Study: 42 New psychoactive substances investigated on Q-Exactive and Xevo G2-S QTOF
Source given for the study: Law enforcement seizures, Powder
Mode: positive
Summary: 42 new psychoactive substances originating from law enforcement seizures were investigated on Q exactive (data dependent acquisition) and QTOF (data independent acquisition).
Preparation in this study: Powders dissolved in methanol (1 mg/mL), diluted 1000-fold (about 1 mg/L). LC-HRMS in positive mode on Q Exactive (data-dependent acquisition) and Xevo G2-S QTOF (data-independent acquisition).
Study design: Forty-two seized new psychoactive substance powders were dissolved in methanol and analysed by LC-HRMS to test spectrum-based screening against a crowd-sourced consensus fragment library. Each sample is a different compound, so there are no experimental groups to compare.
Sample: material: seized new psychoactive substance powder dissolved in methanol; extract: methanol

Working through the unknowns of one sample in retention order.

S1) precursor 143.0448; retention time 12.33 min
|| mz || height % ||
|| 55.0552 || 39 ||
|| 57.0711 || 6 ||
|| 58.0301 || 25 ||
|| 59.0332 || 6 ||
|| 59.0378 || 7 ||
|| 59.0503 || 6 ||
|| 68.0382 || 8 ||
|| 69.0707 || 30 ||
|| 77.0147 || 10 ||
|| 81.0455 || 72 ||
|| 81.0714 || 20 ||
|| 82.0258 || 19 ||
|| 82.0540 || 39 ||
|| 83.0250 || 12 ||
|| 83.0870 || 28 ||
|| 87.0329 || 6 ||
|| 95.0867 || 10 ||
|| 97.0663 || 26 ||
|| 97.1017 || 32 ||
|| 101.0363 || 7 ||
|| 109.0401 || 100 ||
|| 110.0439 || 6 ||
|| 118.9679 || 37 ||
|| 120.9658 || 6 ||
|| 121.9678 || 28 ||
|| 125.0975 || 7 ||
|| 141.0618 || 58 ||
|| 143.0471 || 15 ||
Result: Likely formula C5H6N2O3 ([M+H]+, ion C5H7N2O3+).

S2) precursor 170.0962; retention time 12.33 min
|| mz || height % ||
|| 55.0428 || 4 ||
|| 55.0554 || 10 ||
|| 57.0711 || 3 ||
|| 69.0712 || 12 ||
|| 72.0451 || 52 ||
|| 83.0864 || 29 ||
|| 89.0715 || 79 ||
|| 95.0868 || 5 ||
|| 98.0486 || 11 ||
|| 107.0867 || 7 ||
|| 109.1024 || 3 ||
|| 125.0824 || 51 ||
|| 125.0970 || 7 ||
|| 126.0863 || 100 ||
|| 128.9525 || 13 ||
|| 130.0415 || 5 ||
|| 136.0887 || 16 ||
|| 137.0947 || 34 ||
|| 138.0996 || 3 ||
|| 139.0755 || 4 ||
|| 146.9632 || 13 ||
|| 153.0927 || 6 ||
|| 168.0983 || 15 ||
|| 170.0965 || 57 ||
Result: Tentative composition C12H12N+. The call may need more than this one scan. Some main peaks are unassigned, so the spectrum may be mixed.

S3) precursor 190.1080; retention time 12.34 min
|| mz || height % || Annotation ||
|| 66.0352 || 2 ||  ||
|| 67.0299 || 26 || C3H3N2+ (loss of C6H9N3) ||
|| 80.0382 || 4 ||  ||
|| 107.0618 || 4 ||  ||
|| 108.0572 || 9 || C5H6N3+ (loss of C4H6N2) ||
|| 120.0570 || 8 || C6H6N3+ (loss of C3H6N2) ||
|| 121.0653 || 20 ||  ||
|| 123.0566 || 3 ||  ||
|| 132.0576 || 9 || C7H6N3+ (loss of C2H6N2) ||
|| 141.0675 || 10 ||  ||
|| 147.0671 || 6 || C7H7N4+ (loss of C2H5N) ||
|| 148.0639 || 3 ||  ||
|| 148.0760 || 8 ||  ||
|| 148.0890 || 14 || C8H10N3+ (loss of CH2N2) ||
|| 149.0601 || 2 ||  ||
|| 149.0822 || 100 || C7H9N4+ (loss of C2H3N) ||
|| 150.0873 || 4 ||  ||
|| 173.0840 || 4 || C9H9N4+ (loss of NH3) ||
|| 175.1003 || 2 ||  ||
Result: Tentative composition C9H12N5+.
